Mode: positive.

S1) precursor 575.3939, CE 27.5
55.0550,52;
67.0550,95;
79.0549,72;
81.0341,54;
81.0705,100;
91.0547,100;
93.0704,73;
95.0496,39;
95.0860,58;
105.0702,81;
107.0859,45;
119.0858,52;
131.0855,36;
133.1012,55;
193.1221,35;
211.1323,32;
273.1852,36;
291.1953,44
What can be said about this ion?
Ion C34H55O7+, likely [M+H]+ of C34H54O7; structure open.
Annotated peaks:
- 55.0550 C4H7+
- 67.0550 C5H7+
- 79.0549 C6H7+
- 81.0341 C5H5O+
- 81.0705 C6H9+
- 91.0547 C7H7+
- 93.0704 C7H9+
- 95.0496 C6H7O+
- 95.0860 C7H11+
- 105.0702 C8H9+
- 107.0859 C8H11+
- 119.0858 C9H11+
- 131.0855 C10H11+
- 133.1012 C10H13+
- 193.1221 C12H17O2+
- 211.1323 C12H19O3+
- 273.1852 C18H25O2+
- 291.1953 C18H27O3+

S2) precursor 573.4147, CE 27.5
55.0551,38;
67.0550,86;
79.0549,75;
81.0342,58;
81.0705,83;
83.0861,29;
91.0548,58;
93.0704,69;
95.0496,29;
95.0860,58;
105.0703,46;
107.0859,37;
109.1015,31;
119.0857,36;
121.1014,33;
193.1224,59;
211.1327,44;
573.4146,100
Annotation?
By mass alone: 121.1014 C9H13+, 119.0857 C9H11+, 109.1015 C8H13+, 107.0859 C8H11+, 105.0703 C8H9+, 95.0860 C7H11+, 95.0496 C6H7O+, 93.0704 C7H9+, 91.0548 C7H7+, 83.0861 C6H11+. Often a marker: 91.0548 (benzyl or tropylium); isomers are possible.

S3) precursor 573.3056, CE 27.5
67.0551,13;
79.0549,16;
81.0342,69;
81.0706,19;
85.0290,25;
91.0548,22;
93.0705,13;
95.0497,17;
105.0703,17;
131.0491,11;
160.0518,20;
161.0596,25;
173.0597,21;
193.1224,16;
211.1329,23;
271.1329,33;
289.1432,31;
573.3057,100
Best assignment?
Best ion formula, uncertain: C32H45O9+.
Annotated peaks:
- 67.0551 C5H7+
- 79.0549 C6H7+
- 81.0342 C5H5O+
- 81.0706 C6H9+
- 85.0290 C4H5O2+
- 91.0548 C7H7+
- 93.0705 C7H9+
- 95.0497 C6H7O+
- 105.0703 C8H9+
- 131.0491 C9H7O+
- 160.0518 C10H8O2+•
- 161.0596 C10H9O2+
- 173.0597 C11H9O2+
- 193.1224 C12H17O2+
- 211.1329 C12H19O3+
- 271.1329 C17H19O3+
- 289.1432 C17H21O4+
- 573.3057 C32H45O9+ (precursor)

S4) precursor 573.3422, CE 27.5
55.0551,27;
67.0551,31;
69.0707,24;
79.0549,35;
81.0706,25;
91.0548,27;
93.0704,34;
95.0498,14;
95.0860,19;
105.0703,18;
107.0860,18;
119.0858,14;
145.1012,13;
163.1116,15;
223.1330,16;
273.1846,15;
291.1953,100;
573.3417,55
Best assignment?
By mass alone: 163.1116 C11H15O+, 145.1012 C11H13+, 119.0858 C9H11+, 107.0860 C8H11+, 105.0703 C8H9+, 95.0860 C7H11+, 93.0704 C7H9+, 91.0548 C7H7+. Often a marker: 91.0548 (benzyl or tropylium); isomers are possible.

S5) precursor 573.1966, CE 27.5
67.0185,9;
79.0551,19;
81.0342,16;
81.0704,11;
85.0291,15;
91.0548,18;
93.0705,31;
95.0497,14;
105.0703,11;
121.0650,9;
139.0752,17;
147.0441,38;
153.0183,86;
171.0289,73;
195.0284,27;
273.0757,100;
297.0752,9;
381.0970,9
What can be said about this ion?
Ion C29H33O12+, likely [M+H]+ of C29H32O12; structure open.
Candidates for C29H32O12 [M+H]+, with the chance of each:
- O=C(CCCC=C=CCO)OCC1OC(Oc2cc(O)cc(O)c2C(=O)C=Cc2ccc(O)cc2)C(O)C(O)C1O 0.20
- O=C(CC1=CCC(O)CC1)OCC1OC(Oc2cc(O)c3c(c2)OC(c2ccc(O)cc2)CC3=O)C(O)C(O)C1O (in silico) 0.07
- none of these 0.73
Annotated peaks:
- 67.0185 C4H3O+
- 79.0551 C6H7+
- 81.0342 C5H5O+
- 81.0704 C6H9+
- 85.0291 C4H5O2+
- 91.0548 C7H7+
- 93.0705 C7H9+
- 95.0497 C6H7O+
- 105.0703 C8H9+
- 121.0650 C8H9O+
- 139.0752 C8H11O2+
- 147.0441 C9H7O2+
- 153.0183 C7H5O4+
- 171.0289 C7H7O5+
- 195.0284 C9H7O5+
- 273.0757 C15H13O5+
- 297.0752 C17H13O5+
- 381.0970 C21H17O7+ loss of C8H16O5

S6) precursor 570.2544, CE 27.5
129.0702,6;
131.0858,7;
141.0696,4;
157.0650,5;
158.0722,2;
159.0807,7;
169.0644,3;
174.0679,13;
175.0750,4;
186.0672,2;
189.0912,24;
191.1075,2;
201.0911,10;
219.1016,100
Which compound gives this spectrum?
[M+NH4]+ of C27H36O12; a weak lead is 5'-Methoxyisolariciresinol 3alpha-O-beta-glucopyranoside, COc1cc2c(cc1O)C(c1cc(OC)c(O)c(OC)c1)C(COC1OC(CO)C(O)C(O)C1O)C(CO)C2 or something close to it.
Candidates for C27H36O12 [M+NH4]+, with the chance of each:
- 5'-Methoxyisolariciresinol 3alpha-O-beta-glucopyranoside, COc1cc2c(cc1O)C(c1cc(OC)c(O)c(OC)c1)C(COC1OC(CO)C(O)C(O)C1O)C(CO)C2 0.17
- Lyoniside, COc1cc(C2c3c(cc(OC)c(O)c3OC)CC(CO)C2COC2OCC(O)C(O)C2O)cc(OC)c1O 0.13
- none of these 0.70
Annotated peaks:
- 129.0702 C10H9+
- 131.0858 C10H11+
- 157.0650 C11H9O+
- 159.0807 C11H11O+
- 174.0679 C11H10O2+•
- 189.0912 C12H13O2+
- 201.0911 C13H13O2+
- 219.1016 C13H15O3+

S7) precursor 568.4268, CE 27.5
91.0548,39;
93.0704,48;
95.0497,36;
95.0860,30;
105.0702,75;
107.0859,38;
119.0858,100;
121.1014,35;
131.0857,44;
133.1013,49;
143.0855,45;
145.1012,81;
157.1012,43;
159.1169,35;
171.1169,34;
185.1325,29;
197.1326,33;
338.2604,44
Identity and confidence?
By mass alone: 171.1169 C13H15+, 159.1169 C12H15+, 157.1012 C12H13+, 145.1012 C11H13+, 143.0855 C11H11+, 133.1013 C10H13+, 131.0857 C10H11+, 121.1014 C9H13+, 119.0858 C9H11+, 107.0859 C8H11+, 105.0702 C8H9+, 95.0860 C7H11+, 95.0497 C6H7O+, 93.0704 C7H9+, 91.0548 C7H7+. Often a marker: 91.0548 (benzyl or tropylium); isomers are possible.

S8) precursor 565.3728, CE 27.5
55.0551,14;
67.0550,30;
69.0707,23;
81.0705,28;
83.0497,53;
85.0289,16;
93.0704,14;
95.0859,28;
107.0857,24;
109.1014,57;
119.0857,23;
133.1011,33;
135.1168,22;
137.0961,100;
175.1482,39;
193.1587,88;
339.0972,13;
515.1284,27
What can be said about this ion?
Best ion formula, uncertain: C32H53O8+.
Annotated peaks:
- 55.0551 C4H7+
- 67.0550 C5H7+
- 69.0707 C5H9+
- 81.0705 C6H9+
- 83.0497 C5H7O+
- 85.0289 C4H5O2+
- 93.0704 C7H9+
- 95.0859 C7H11+
- 107.0857 C8H11+
- 109.1014 C8H13+
- 119.0857 C9H11+
- 133.1011 C10H13+
- 135.1168 C10H15+
- 137.0961 C9H13O+
- 175.1482 C13H19+
- 193.1587 C13H21O+

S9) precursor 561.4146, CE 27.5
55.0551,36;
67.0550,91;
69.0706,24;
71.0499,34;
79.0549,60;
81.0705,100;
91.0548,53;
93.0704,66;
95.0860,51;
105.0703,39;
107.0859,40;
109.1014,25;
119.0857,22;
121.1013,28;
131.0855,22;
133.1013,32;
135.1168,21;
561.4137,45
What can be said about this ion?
Best ion formula, uncertain: C34H57O6+.
Annotated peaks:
- 55.0551 C4H7+
- 67.0550 C5H7+
- 69.0706 C5H9+
- 71.0499 C4H7O+
- 79.0549 C6H7+
- 81.0705 C6H9+
- 91.0548 C7H7+
- 93.0704 C7H9+
- 95.0860 C7H11+
- 105.0703 C8H9+
- 107.0859 C8H11+
- 109.1014 C8H13+
- 119.0857 C9H11+
- 121.1013 C9H13+
- 131.0855 C10H11+
- 133.1013 C10H13+
- 135.1168 C10H15+
- 561.4137 C34H57O6+ (precursor)

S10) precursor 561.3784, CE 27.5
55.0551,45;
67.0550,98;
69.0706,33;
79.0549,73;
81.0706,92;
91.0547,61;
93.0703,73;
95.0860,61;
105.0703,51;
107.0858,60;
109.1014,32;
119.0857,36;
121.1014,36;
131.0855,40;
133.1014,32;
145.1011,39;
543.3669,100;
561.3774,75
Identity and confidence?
Ion C33H53O7+, likely [M+H]+ of C33H52O7; structure open.
Annotated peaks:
- 55.0551 C4H7+
- 67.0550 C5H7+
- 69.0706 C5H9+
- 79.0549 C6H7+
- 81.0706 C6H9+
- 91.0547 C7H7+
- 93.0703 C7H9+
- 95.0860 C7H11+
- 105.0703 C8H9+
- 107.0858 C8H11+
- 109.1014 C8H13+
- 119.0857 C9H11+
- 121.1014 C9H13+
- 131.0855 C10H11+
- 133.1014 C10H13+
- 145.1011 C11H13+
- 543.3669 C33H51O6+ loss of H2O
- 561.3774 C33H53O7+ (precursor)

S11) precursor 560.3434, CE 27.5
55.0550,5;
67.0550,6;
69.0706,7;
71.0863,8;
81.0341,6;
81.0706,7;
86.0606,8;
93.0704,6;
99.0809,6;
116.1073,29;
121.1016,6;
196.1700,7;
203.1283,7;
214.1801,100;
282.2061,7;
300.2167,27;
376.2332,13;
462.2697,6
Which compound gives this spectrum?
Tentative formulas, best first: C28H50NO10+, score 0.53. Under C28H50NO10+: main product ions: 462.2697 C22H40NO9+, 376.2332 C18H34NO7+, 300.2167 C16H30NO4+, 282.2061 C16H28NO3+, 214.1801 C12H24NO2+, 203.1283 C10H19O4+, 196.1700 C12H22NO+, 121.1016 C9H13+, 99.0809 C6H11O+, 93.0704 C7H9+, 81.0706 C6H9+, 81.0341 C5H5O+, 71.0863 C5H11+, 69.0706 C5H9+, 67.0550 C5H7+, 55.0550 C4H7+.

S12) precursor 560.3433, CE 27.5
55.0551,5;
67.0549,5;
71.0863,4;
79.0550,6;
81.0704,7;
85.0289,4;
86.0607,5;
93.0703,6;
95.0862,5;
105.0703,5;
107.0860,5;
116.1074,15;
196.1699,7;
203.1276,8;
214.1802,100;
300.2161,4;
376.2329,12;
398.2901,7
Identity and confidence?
Tentative formulas, best first: C28H50NO10+, score 0.59. Under C28H50NO10+: main product ions: 398.2901 C22H40NO5+, 376.2329 C18H34NO7+, 214.1802 C12H24NO2+, 203.1276 C10H19O4+, 196.1699 C12H22NO+, 107.0860 C8H11+, 105.0703 C8H9+, 95.0862 C7H11+, 93.0703 C7H9+, 85.0289 C4H5O2+, 81.0704 C6H9+, 79.0550 C6H7+, 71.0863 C5H11+, 67.0549 C5H7+, 55.0551 C4H7+.

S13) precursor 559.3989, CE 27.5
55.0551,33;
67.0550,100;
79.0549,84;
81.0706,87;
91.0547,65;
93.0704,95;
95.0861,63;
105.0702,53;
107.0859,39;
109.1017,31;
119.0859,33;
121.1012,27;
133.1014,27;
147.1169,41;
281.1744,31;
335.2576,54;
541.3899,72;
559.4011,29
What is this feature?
Best ion formula, uncertain: C34H55O6+.
Annotated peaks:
- 55.0551 C4H7+
- 67.0550 C5H7+
- 79.0549 C6H7+
- 81.0706 C6H9+
- 91.0547 C7H7+
- 93.0704 C7H9+
- 95.0861 C7H11+
- 105.0702 C8H9+
- 107.0859 C8H11+
- 109.1017 C8H13+
- 119.0859 C9H11+
- 121.1012 C9H13+
- 133.1014 C10H13+
- 147.1169 C11H15+
- 281.1744 C16H25O4+
- 335.2576 C21H35O3+
- 541.3899 C34H53O5+ loss of H2O
- 559.4011 C34H55O6+ (precursor)

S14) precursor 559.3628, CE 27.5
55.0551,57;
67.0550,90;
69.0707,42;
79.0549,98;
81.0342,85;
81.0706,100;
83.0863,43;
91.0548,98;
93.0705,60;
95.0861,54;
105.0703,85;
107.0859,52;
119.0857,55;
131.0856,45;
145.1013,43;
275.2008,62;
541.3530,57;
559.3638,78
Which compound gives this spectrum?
Best ion formula, uncertain: C33H51O7+.
Annotated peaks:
- 55.0551 C4H7+
- 67.0550 C5H7+
- 69.0707 C5H9+
- 79.0549 C6H7+
- 81.0342 C5H5O+
- 81.0706 C6H9+
- 83.0863 C6H11+
- 91.0548 C7H7+
- 93.0705 C7H9+
- 95.0861 C7H11+
- 105.0703 C8H9+
- 107.0859 C8H11+
- 119.0857 C9H11+
- 131.0856 C10H11+
- 145.1013 C11H13+
- 275.2008 C18H27O2+
- 541.3530 C33H49O6+ loss of H2O
- 559.3638 C33H51O7+ (precursor)

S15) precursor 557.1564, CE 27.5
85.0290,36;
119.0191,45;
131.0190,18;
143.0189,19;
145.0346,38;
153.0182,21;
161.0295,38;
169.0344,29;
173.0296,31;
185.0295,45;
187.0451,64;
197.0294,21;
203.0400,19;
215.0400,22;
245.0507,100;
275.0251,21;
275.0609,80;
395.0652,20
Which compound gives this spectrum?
By mass alone: 85.0290 C4H5O2+.

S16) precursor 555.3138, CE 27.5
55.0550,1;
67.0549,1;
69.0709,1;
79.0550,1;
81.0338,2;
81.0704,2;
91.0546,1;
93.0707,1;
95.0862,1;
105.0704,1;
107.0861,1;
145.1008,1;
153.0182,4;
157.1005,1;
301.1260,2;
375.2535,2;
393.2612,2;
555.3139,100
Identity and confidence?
Neutral losses: C6H10O5 to 393.2612. By mass alone: 107.0861 C8H11+, 105.0704 C8H9+, 91.0546 C7H7+, 81.0704 C6H9+, 81.0338 C5H5O+. Often a marker: 91.0546 (benzyl or tropylium); isomers are possible.

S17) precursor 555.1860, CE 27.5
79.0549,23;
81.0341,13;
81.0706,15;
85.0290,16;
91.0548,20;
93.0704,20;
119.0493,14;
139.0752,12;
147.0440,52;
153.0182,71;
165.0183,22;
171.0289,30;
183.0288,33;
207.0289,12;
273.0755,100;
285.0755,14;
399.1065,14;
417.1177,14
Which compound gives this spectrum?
Best ion formula, uncertain: C29H31O11+.
Annotated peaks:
- 79.0549 C6H7+
- 81.0341 C5H5O+
- 81.0706 C6H9+
- 85.0290 C4H5O2+
- 91.0548 C7H7+
- 93.0704 C7H9+
- 119.0493 C8H7O+
- 139.0752 C8H11O2+
- 147.0440 C9H7O2+
- 153.0182 C7H5O4+
- 165.0183 C8H5O4+
- 171.0289 C7H7O5+
- 183.0288 C8H7O5+
- 207.0289 C10H7O5+
- 273.0755 C15H13O5+
- 285.0755 C16H13O5+
- 417.1177 C21H21O9+ loss of C8H10O2

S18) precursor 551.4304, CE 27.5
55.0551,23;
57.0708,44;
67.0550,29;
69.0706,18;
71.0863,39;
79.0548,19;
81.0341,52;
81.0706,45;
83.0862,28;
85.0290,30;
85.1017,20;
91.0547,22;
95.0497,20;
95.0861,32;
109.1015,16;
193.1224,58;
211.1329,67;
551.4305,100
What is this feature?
Best ion formula, uncertain: C33H59O6+.
Annotated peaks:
- 55.0551 C4H7+
- 57.0708 C4H9+
- 67.0550 C5H7+
- 69.0706 C5H9+
- 71.0863 C5H11+
- 79.0548 C6H7+
- 81.0341 C5H5O+
- 81.0706 C6H9+
- 83.0862 C6H11+
- 85.0290 C4H5O2+
- 85.1017 C6H13+
- 91.0547 C7H7+
- 95.0497 C6H7O+
- 95.0861 C7H11+
- 109.1015 C8H13+
- 193.1224 C12H17O2+
- 211.1329 C12H19O3+
- 551.4305 C33H59O6+ (precursor)

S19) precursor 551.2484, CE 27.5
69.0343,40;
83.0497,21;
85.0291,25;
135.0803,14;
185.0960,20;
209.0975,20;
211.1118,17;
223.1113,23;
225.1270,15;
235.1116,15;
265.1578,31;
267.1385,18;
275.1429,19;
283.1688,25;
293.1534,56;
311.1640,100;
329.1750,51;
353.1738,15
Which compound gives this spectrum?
By mass alone: 135.0803 C9H11O+, 83.0497 C5H7O+.

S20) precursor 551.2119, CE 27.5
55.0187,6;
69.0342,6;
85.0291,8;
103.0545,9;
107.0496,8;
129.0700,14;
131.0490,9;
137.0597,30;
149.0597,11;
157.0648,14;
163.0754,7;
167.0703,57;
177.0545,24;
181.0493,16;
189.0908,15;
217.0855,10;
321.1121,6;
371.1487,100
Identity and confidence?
Ion C27H35O12+, likely [M+H]+ of C27H34O12; structure open.
Candidates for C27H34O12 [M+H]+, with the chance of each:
- COc1cc(CC2COC(=O)C2Cc2cc(OC)c(O)c(OC)c2)ccc1OC1OC(CO)C(O)C(O)C1O (in silico) 0.06
- COc1cc(CC2COC(=O)C2Cc2cc(OC)c(OC3OC(CO)C(O)C(O)C3O)c(OC)c2)ccc1O (in silico) 0.04
- none of these 0.90
Annotated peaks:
- 55.0187 C3H3O+
- 69.0342 C4H5O+
- 85.0291 C4H5O2+
- 103.0545 C8H7+
- 107.0496 C7H7O+
- 129.0700 C10H9+
- 131.0490 C9H7O+
- 137.0597 C8H9O2+
- 149.0597 C9H9O2+
- 157.0648 C11H9O+
- 163.0754 C10H11O2+
- 167.0703 C9H11O3+
- 177.0545 C10H9O3+
- 181.0493 C9H9O4+
- 189.0908 C12H13O2+
- 217.0855 C13H13O3+
- 371.1487 C21H23O6+ loss of C6H12O6

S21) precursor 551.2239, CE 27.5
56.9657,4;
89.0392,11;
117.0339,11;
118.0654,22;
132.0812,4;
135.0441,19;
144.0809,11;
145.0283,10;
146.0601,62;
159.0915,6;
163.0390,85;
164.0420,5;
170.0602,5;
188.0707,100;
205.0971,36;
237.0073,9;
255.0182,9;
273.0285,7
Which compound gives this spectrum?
By mass alone: 159.0915 C10H11N2+, 144.0809 C10H10N+, 118.0654 C8H8N+.

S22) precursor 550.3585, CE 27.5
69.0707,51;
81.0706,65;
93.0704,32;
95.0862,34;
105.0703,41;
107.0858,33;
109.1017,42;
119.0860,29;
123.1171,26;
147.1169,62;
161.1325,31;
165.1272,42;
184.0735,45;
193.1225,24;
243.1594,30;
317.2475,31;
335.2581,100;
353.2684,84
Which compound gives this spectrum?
By mass alone: 165.1272 C11H17O+, 161.1325 C12H17+, 147.1169 C11H15+, 123.1171 C9H15+, 119.0860 C9H11+, 109.1017 C8H13+, 107.0858 C8H11+, 105.0703 C8H9+, 93.0704 C7H9+.

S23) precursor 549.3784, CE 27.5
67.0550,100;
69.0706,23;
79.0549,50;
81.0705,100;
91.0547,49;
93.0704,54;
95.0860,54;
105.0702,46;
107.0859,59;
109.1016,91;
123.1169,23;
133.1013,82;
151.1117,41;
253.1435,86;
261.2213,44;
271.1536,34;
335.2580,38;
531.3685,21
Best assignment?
Best ion formula, uncertain: C32H53O7+.
Annotated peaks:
- 67.0550 C5H7+
- 69.0706 C5H9+
- 79.0549 C6H7+
- 81.0705 C6H9+
- 91.0547 C7H7+
- 93.0704 C7H9+
- 95.0860 C7H11+
- 105.0702 C8H9+
- 107.0859 C8H11+
- 109.1016 C8H13+
- 123.1169 C9H15+
- 133.1013 C10H13+
- 151.1117 C10H15O+
- 253.1435 C14H21O4+
- 261.2213 C18H29O+
- 271.1536 C14H23O5+
- 335.2580 C21H35O3+
- 531.3685 C32H51O6+ loss of H2O

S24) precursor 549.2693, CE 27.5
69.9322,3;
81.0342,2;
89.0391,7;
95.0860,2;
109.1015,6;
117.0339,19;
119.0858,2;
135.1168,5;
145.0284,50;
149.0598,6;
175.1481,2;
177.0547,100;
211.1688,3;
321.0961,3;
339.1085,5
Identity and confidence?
Ion C29H41O10+, likely [M+H]+ of C29H40O10; structure open.
Annotated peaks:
- 89.0391 C7H5+
- 109.1015 C8H13+
- 117.0339 C8H5O+
- 135.1168 C10H15+
- 145.0284 C9H5O2+
- 149.0598 C9H9O2+
- 177.0547 C10H9O3+
- 339.1085 C16H19O8+

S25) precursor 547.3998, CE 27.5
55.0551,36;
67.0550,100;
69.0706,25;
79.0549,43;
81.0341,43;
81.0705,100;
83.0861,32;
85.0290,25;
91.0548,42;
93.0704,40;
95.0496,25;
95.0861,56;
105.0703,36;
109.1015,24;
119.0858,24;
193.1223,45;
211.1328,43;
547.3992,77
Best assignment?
Best ion formula, uncertain: C33H55O6+.
Annotated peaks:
- 55.0551 C4H7+
- 67.0550 C5H7+
- 69.0706 C5H9+
- 79.0549 C6H7+
- 81.0341 C5H5O+
- 81.0705 C6H9+
- 83.0861 C6H11+
- 85.0290 C4H5O2+
- 91.0548 C7H7+
- 93.0704 C7H9+
- 95.0496 C6H7O+
- 95.0861 C7H11+
- 105.0703 C8H9+
- 109.1015 C8H13+
- 119.0858 C9H11+
- 193.1223 C12H17O2+
- 211.1328 C12H19O3+
- 547.3992 C33H55O6+ (precursor)

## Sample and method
Study organism: Triadica sebifera
Mass spectrometer: Q Exactive
Data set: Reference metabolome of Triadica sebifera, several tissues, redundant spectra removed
